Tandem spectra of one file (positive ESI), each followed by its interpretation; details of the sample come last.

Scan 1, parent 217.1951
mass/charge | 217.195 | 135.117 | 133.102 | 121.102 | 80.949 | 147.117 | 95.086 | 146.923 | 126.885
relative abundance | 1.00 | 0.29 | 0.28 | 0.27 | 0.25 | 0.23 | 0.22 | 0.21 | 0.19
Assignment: Tentative composition C16H25+. Eluted at 6.6 min.
Peak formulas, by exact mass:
95.086 = C7H11+
121.102 = C9H13+
133.102 = C10H13+
135.117 = C10H15+
147.117 = C11H15+
217.195 = precursor

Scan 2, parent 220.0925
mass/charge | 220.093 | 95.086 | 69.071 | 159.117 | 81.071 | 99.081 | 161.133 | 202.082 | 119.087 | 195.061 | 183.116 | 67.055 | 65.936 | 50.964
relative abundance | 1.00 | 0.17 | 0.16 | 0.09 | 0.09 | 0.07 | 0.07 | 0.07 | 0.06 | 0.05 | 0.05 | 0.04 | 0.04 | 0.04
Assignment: Mass differences fit H2O to 202.082. Small ions: 159.117 C12H15+. Eluted at 3.6 min.

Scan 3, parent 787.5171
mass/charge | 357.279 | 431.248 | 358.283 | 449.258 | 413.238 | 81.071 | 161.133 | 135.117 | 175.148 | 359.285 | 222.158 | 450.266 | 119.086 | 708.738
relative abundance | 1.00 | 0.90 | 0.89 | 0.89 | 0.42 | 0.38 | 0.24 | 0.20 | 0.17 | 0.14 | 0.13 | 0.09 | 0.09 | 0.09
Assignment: Small ions: 161.133 C12H17+, 135.117 C10H15+, 119.086 C9H11+, 81.071 C6H9+. Eluted at 5.1 min.

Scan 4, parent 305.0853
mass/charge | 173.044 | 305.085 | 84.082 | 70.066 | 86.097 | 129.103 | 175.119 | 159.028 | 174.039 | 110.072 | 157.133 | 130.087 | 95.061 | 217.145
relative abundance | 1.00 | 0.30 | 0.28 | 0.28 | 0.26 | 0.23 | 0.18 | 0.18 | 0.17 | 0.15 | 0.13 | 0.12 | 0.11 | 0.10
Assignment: Tentative composition C11H14N4NaO5+. This spectrum alone may not be enough to confirm it. Eluted at 0.5 min.
Peak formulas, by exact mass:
70.066 = C4H8N+
84.082 = C5H10N+
86.097 = C5H12N+
95.061 = C5H7N2+
110.072 = C5H8N3+
130.087 = C6H12NO2+
159.028 = C5H4N4NaO+
173.044 = C6H6N4NaO+
174.039 = C6H8NO5+
305.085 = precursor

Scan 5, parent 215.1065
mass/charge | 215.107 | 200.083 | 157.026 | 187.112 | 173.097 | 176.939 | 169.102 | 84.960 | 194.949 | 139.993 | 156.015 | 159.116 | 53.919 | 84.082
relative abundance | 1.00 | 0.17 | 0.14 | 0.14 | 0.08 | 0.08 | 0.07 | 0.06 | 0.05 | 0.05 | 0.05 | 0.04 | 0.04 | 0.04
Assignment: Mass differences fit CO to 187.112, C2H2O to 173.097, CH2O2 to 169.102. Small ions: 169.102 C13H13+. Eluted at 3.9 min.

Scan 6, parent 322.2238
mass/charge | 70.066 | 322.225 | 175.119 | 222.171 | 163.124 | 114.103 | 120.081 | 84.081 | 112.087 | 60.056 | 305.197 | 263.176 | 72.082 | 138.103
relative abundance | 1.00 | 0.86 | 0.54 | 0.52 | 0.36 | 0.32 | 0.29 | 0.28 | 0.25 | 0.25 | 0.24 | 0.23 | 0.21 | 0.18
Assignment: Mass differences fit NH3 to 305.197. Small ions: 163.124 C10H15N2+, 138.103 C7H12N3+, 120.081 C8H10N+, 114.103 C5H12N3+, 112.087 C5H10N3+, 84.081 C5H10N+. Commonly read as 120.081 (phenylalanine immonium), 84.081 (lysine or pipecolate immonium), though other structures fit. Eluted at 0.5 min.

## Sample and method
Species: Rattus norvegicus
Mass spectrometer: Q Exactive
Sleep: sleep deprivation
Latitude and longitude as deposited: 42.06 N, 87.67 W
Strain: Sprague Dawley
Treatment: control diet
Material: feces
Method: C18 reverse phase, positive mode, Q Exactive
Extract: methanol-water methanol-water (1:1)
Time: time point 4
Project: ONR Primary - Stool and Plasma
